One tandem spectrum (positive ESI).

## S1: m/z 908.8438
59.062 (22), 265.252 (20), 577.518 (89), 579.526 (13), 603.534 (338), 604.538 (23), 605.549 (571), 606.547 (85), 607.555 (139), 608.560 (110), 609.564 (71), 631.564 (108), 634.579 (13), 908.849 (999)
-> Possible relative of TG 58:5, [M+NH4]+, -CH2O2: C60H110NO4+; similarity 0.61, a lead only. Retention 654 s.

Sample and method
Source: Mus musculus
Time: 10 months
Material: plasma
Treatment: maternal Mediterranean diet plus BPA
Project: Metabolomics Workbench ST000670 - GNPS - Exposure to high fat diets and bisphenol
Accession: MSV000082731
